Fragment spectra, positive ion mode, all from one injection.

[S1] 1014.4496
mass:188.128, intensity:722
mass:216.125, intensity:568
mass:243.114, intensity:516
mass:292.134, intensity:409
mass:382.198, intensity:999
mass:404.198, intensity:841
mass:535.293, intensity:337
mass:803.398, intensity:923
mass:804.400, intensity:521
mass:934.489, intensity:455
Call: C48H68N7O15S+; most likely C48H67N7O15S as [M+H]+. No structure assigned. Likely class: Peptidomimetics. Elutes at 190 s.
Peak formulas, by exact mass: 188.128 C9H18NO3+ | 216.125 C11H14N5+ | 934.489 C48H68N7O12+ loss of SO3

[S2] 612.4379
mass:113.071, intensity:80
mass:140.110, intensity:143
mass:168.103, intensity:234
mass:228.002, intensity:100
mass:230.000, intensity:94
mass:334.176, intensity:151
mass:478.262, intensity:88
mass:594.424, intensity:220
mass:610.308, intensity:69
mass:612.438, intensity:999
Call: Precursor loses H2O to 594.424. Low-mass fragments fit 168.103 C9H14NO2+, 113.071 C5H9N2O+. Elutes at 191 s.

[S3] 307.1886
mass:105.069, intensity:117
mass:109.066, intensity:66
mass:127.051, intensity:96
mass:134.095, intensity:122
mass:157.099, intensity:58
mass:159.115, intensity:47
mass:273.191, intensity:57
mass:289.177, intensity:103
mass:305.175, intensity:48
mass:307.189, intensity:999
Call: Precursor loses H2O to 289.177. Low-mass fragments fit 109.066 C7H9O+. Elutes at 192 s.

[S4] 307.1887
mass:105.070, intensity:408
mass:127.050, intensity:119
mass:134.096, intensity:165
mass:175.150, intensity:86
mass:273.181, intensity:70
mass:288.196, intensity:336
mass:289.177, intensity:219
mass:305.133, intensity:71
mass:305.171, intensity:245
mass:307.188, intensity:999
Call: Precursor loses H2O to 289.177. Low-mass fragments fit 134.096 C9H12N+, 105.070 C8H9+. Elutes at 194 s.

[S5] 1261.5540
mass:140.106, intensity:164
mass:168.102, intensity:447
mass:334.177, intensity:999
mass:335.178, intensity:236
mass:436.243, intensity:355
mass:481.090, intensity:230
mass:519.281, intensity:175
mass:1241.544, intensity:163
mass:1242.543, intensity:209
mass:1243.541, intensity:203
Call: Precursor loses H2O to 1243.541, HF to 1241.544. Elutes at 196 s.

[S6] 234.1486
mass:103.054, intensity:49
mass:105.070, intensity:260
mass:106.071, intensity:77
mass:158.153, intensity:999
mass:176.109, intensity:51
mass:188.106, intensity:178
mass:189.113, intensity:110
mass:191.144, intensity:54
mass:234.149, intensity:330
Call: Ion formula probably C14H20NO2+. Elutes at 197 s.

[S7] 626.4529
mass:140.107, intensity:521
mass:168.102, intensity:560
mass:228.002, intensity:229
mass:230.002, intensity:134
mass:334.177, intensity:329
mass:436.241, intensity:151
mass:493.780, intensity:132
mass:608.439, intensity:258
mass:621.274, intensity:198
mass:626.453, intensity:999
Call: Precursor loses H2O to 608.439. Elutes at 200 s.

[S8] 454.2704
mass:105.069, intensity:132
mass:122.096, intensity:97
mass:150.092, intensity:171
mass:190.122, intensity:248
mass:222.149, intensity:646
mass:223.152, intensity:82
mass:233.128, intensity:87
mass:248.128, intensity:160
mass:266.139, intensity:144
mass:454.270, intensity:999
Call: Low-mass fragments fit 150.092 C9H12NO+, 122.096 C8H12N+, 105.069 C8H9+. Elutes at 205 s.

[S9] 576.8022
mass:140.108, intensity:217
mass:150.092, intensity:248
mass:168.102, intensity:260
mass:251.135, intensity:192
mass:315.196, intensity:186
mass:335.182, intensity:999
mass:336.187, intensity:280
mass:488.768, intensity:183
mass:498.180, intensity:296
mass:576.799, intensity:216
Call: Low-mass fragments fit 150.092 C9H12NO+, 140.108 C8H14NO+. Elutes at 206 s.

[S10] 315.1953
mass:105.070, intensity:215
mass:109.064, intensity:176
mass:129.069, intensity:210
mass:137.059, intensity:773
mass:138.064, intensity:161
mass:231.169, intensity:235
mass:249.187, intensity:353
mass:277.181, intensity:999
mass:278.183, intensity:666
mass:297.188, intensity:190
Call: Ion formula probably C20H27O3+. A better scan would help confirm this. Elutes at 208 s.

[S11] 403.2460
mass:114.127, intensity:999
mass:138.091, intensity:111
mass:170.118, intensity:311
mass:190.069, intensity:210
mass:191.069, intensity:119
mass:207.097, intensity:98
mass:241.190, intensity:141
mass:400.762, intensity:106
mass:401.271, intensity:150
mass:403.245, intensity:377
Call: Low-mass fragments fit 170.118 C9H16NO2+, 114.127 C7H16N+. Elutes at 211 s.

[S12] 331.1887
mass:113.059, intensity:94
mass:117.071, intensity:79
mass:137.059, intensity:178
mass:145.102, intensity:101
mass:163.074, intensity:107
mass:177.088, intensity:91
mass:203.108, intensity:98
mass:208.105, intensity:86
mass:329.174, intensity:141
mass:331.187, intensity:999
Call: Low-mass fragments fit 145.102 C11H13+, 117.071 C9H9+. Elutes at 214 s.

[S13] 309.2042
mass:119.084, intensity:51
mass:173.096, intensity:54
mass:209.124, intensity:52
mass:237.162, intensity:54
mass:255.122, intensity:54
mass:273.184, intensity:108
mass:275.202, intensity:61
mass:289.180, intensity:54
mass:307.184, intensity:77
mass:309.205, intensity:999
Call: Ion formula probably C18H29O4+. This ion alone may not settle the call. Elutes at 214 s.

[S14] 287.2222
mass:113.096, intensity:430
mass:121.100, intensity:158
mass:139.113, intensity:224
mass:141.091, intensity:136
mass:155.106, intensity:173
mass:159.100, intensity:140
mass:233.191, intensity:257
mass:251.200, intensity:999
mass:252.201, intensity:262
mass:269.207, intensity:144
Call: Ion formula probably C16H31O4+. This ion alone may not settle the call. Elutes at 217 s.
Peak formulas, by exact mass: 113.096 C7H13O+ | 141.091 C8H13O2+ | 155.106 C9H15O2+ | 233.191 C16H25O+ loss of 3 H2O | 251.200 C16H27O2+ loss of 2 H2O

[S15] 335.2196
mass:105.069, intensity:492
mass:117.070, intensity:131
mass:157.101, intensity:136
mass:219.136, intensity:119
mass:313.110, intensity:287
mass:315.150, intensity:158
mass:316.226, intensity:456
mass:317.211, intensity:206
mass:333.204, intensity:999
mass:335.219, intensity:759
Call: Ion formula probably C18H32NaO4+. Elutes at 220 s.

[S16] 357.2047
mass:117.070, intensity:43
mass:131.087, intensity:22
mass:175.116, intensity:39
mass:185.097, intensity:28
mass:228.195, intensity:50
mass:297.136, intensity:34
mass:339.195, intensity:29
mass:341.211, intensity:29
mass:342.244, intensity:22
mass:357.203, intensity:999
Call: Ion formula probably C20H30NaO4+. A better scan would help confirm this. Elutes at 229 s.

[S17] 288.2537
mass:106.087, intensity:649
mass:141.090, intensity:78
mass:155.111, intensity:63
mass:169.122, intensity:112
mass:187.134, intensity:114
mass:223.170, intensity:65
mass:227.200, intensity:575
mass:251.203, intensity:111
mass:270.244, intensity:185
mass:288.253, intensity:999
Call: [M+H]+ of C16H33NO3; a weak lead is Lauryl diethanolamide, CCCCCCCCCCCC(=O)N(CCO)CCO or something close to it. Likely class: Fatty Acyls. Elutes at 229 s.
Peak formulas, by exact mass: 106.087 C4H12NO2+ | 141.090 C8H13O2+ | 227.200 C14H27O2+ loss of C2H7NO | 270.244 C16H32NO2+ loss of H2O | 288.253 C16H34NO3+ (precursor)
Candidates for C16H33NO3 [M+H]+, with the chance of each: Lauryl diethanolamide, CCCCCCCCCCCC(=O)N(CCO)CCO (0.63) | other (0.37)

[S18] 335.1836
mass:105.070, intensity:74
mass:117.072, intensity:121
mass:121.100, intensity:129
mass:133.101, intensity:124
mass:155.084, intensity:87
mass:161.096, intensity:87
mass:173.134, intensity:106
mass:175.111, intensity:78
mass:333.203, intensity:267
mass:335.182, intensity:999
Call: Ion formula probably C19H27O5+. This spectrum alone may not be enough to confirm it. Elutes at 235 s.

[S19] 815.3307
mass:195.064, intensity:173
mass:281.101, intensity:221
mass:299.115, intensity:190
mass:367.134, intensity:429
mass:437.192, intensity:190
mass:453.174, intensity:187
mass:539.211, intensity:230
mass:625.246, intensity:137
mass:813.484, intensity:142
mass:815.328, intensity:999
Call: [M+Na]+ of C36H56O19, probably CC(O)CC(=O)OC(C)CC(=O)OC(C)CC(=O)OC(C)CC(=O)OC(C)CC(=O)OC(C)CC(=O)OC(C)CC(=O)OC(C)CC(=O)OC(C)CC(=O)O. Likely class: Carboxylic acids and derivatives. A better scan would help confirm this. Elutes at 235 s.
Peak formulas, by exact mass: 195.064 C10H11O4+ | 815.328 C36H56NaO19+ (precursor)
Candidates for C36H56O19 [M+Na]+, with the chance of each: CC(O)CC(=O)OC(C)CC(=O)OC(C)CC(=O)OC(C)CC(=O)OC(C)CC(=O)OC(C)CC(=O)OC(C)CC(=O)OC(C)CC(=O)OC(C)CC(=O)O (0.74) | other (0.26)

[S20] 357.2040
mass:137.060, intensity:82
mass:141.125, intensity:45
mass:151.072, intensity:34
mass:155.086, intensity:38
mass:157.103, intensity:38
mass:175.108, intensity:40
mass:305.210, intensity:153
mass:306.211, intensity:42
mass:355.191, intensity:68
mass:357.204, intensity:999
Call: Ion formula probably C20H30NaO4+. Elutes at 242 s.
Peak formulas, by exact mass: 137.060 C8H9O2+ | 151.072 C7H12NaO2+ | 155.086 C12H11+ | 175.108 C10H16NaO+ | 357.204 C20H30NaO4+ (precursor)

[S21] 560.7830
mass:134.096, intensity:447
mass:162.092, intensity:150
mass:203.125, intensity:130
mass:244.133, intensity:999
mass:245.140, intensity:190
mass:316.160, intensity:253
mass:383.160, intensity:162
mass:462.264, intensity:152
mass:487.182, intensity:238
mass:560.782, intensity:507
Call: Low-mass fragments fit 134.096 C9H12N+. Elutes at 247 s.

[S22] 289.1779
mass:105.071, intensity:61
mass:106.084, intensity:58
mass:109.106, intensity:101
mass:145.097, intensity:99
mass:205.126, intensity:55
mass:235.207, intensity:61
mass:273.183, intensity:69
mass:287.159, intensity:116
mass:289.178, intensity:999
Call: Ion formula probably C16H26NaO3+. A better scan would help confirm this. Elutes at 250 s.

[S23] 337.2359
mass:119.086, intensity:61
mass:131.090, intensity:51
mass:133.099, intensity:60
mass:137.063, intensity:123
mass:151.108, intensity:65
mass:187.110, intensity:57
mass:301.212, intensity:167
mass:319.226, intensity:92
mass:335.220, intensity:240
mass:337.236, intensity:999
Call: C20H33O4+; most likely C20H32O4 as [M+H]+. No structure assigned. Elutes at 256 s.

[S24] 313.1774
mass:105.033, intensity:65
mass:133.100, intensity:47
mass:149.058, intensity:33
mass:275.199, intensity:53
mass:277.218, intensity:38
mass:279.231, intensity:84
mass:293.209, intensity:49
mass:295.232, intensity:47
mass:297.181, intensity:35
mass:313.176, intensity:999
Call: Ion formula probably C18H26NaO3+. A better scan would help confirm this. Elutes at 260 s.

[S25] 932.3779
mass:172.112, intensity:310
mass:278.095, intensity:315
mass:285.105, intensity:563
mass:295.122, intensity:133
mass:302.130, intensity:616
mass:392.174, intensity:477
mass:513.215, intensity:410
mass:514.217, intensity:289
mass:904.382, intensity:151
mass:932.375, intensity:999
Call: Precursor loses CO to 904.382. Low-mass fragments fit 172.112 C12H14N+. Elutes at 262 s.

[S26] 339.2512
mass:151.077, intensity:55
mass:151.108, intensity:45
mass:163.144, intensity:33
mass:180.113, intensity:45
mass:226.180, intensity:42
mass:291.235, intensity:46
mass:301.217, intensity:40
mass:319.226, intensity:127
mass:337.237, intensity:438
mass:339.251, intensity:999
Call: Candidate ion formulas, none certain: C20H35O4+ (score 0.10, explains 40%). Low-mass fragments fit 163.144 C7H19N2O2+. Elutes at 269 s.

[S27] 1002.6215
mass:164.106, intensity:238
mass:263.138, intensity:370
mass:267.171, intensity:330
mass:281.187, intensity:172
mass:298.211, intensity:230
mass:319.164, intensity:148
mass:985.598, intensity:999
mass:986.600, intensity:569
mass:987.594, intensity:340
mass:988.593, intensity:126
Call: Ion formula probably C50H84N9O12+. Elutes at 278 s.
Peak formulas, by exact mass: 164.106 C10H14NO+ | 267.171 C14H23N2O3+ | 281.187 C15H25N2O3+ | 985.598 C50H81N8O12+ loss of NH3 | 986.600 C50H82N8O12+• | 987.594 C49H81N9O12+•
Candidates for C50H80N8O12 [M+NH4]+, with the chance of each: Majusculamide C, CCC(C)C1OC(=O)C(C)C(CC)NC(=O)C(C)NC(=O)C(C)(C)C(=O)C(C)NC(=O)C(Cc2ccc(OC)cc2)N(C)C(=O)C(C(C)C)N(C)C(=O)CNC(=O)C(C(C)CC)N(C)C(=O)CNC1=O (0.37) | CCC(C)C1OC(=O)C(C)C(CC)NC(=O)C(C)NC(=O)C(C)(C)C(=O)C(C)NC(=O)C(Cc2ccc(OC)cc2)N(C)C(=O)C(C(C)C)N(C)C(=O)CNC(=O)C(CC(C)C)N(C)C(=O)CNC1=O (0.22) | other (0.41)

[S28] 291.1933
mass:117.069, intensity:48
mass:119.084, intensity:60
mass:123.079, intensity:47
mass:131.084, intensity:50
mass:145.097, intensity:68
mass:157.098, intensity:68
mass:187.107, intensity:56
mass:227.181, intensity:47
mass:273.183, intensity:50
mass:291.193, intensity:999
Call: Ion formula probably C16H28NaO3+. Elutes at 291 s.
Peak formulas, by exact mass: 117.069 C9H9+ | 123.079 C8H11O+ | 273.183 C16H26NaO2+ loss of H2O | 291.193 C16H28NaO3+ (precursor)

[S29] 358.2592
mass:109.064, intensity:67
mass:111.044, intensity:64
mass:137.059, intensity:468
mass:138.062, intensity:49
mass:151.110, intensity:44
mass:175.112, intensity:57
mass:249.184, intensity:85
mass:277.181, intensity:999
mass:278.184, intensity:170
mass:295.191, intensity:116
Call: [M+NH4]+ of C19H32O5; a weak lead is COC(=O)CCCCCCCCCCC1(OC)OC(=O)C(C)=C1C or something close to it. Elutes at 298 s.
Peak formulas, by exact mass: 109.064 C7H9O+ | 111.044 C6H7O2+ | 137.059 C8H9O2+ | 175.112 C12H15O+ | 249.184 C16H25O2+ | 277.181 C17H25O3+ loss of C2H11NO2 | 295.191 C17H27O4+ loss of C2H9NO
Candidates for C19H32O5 [M+NH4]+, with the chance of each: COC(=O)CCCCCCCCCCC1(OC)OC(=O)C(C)=C1C (0.57) | COC1(OC)CC(=O)C(CCCCCCCCCCO)=C(C)C1=O (0.04) | other (0.39)

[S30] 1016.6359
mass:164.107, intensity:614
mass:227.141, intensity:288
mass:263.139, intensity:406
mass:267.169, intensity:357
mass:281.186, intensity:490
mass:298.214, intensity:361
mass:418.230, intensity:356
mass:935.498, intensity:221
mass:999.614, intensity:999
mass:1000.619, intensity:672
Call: [M+NH4]+ of C51H82N8O12; a weak lead is Lyngbyastatin 1, CCC(C)C1OC(=O)C(C)C(CC)NC(=O)C(C)N(C)C(=O)C(C)(C)C(=O)C(C)NC(=O)C(Cc2ccc(OC)cc2)N(C)C(=O)C(C(C)C)N(C)C(=O)CNC(=O)C(CC(C)C)N(C)C(=O)CNC1=O or something close to it. Likely class: Peptidomimetics. Elutes at 306 s.
Peak formulas, by exact mass: 164.107 C10H14NO+ | 227.141 C14H17N3+• | 263.139 C14H19N2O3+ | 281.186 C15H25N2O3+ | 999.614 C51H83N8O12+ loss of NH3 | 1000.619 C51H84N8O12+•
Candidates for C51H82N8O12 [M+NH4]+, with the chance of each: Lyngbyastatin 1, CCC(C)C1OC(=O)C(C)C(CC)NC(=O)C(C)N(C)C(=O)C(C)(C)C(=O)C(C)NC(=O)C(Cc2ccc(OC)cc2)N(C)C(=O)C(C(C)C)N(C)C(=O)CNC(=O)C(CC(C)C)N(C)C(=O)CNC1=O (0.10) | other (0.90)

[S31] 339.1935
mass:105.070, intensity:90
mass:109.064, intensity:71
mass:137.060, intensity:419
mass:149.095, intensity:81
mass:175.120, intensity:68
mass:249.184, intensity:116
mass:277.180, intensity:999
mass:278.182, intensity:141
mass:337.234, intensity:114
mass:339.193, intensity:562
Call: Ion formula probably C20H28NaO3+. A better scan would help confirm this. Elutes at 307 s.
Peak formulas, by exact mass: 105.070 C8H9+ | 109.064 C7H9O+ | 137.060 C8H9O2+ | 149.095 C10H13O+ | 277.180 C17H25O3+ loss of C3H3Na | 339.193 C20H28NaO3+ (precursor)

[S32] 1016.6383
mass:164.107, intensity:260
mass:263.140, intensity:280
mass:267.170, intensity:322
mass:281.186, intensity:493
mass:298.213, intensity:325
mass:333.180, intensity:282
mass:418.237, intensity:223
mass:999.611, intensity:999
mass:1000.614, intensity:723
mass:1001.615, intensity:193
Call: [M+NH4]+ of C51H82N8O12; a weak lead is Lyngbyastatin 1, CCC(C)C1OC(=O)C(C)C(CC)NC(=O)C(C)N(C)C(=O)C(C)(C)C(=O)C(C)NC(=O)C(Cc2ccc(OC)cc2)N(C)C(=O)C(C(C)C)N(C)C(=O)CNC(=O)C(CC(C)C)N(C)C(=O)CNC1=O or something close to it. Likely class: Peptidomimetics. Elutes at 309 s.
Peak formulas, by exact mass: 164.107 C10H14NO+ | 263.140 C14H19N2O3+ | 267.170 C14H23N2O3+ | 281.186 C15H25N2O3+ | 298.213 C15H28N3O3+ | 999.611 C51H83N8O12+ loss of NH3 | 1000.614 C51H84N8O12+•
Candidates for C51H82N8O12 [M+NH4]+, with the chance of each: Lyngbyastatin 1, CCC(C)C1OC(=O)C(C)C(CC)NC(=O)C(C)N(C)C(=O)C(C)(C)C(=O)C(C)NC(=O)C(Cc2ccc(OC)cc2)N(C)C(=O)C(C(C)C)N(C)C(=O)CNC(=O)C(CC(C)C)N(C)C(=O)CNC1=O (0.10) | other (0.90)

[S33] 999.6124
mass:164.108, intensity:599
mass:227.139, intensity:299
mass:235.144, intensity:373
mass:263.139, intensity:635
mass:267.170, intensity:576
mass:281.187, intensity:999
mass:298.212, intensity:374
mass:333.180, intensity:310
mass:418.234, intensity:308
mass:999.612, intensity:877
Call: [M+H]+ of C51H82N8O12; a weak lead is Lyngbyastatin 1, CCC(C)C1OC(=O)C(C)C(CC)NC(=O)C(C)N(C)C(=O)C(C)(C)C(=O)C(C)NC(=O)C(Cc2ccc(OC)cc2)N(C)C(=O)C(C(C)C)N(C)C(=O)CNC(=O)C(CC(C)C)N(C)C(=O)CNC1=O or something close to it. Likely class: Peptidomimetics. Elutes at 309 s.
Peak formulas, by exact mass: 164.108 C10H14NO+ | 227.139 C11H19N2O3+ | 235.144 C13H19N2O2+ | 263.139 C14H19N2O3+ | 267.170 C14H23N2O3+ | 281.187 C15H25N2O3+ | 298.212 C15H28N3O3+ | 999.612 C51H83N8O12+ (precursor)
Candidates for C51H82N8O12 [M+H]+, with the chance of each: Lyngbyastatin 1, CCC(C)C1OC(=O)C(C)C(CC)NC(=O)C(C)N(C)C(=O)C(C)(C)C(=O)C(C)NC(=O)C(Cc2ccc(OC)cc2)N(C)C(=O)C(C(C)C)N(C)C(=O)CNC(=O)C(CC(C)C)N(C)C(=O)CNC1=O (0.10) | other (0.90)

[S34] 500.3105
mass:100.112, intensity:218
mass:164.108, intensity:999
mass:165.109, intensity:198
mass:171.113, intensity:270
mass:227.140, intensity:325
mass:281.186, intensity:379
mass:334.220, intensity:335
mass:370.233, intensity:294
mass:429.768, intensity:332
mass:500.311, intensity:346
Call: Low-mass fragments fit 164.108 C10H14NO+, 100.112 C6H14N+. Elutes at 312 s.

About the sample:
Organism: Cyanobacteria
MS platform: maXis
Title: Cyanobacteria Plate 32 33 34
Keywords: cyanobacterial extracts
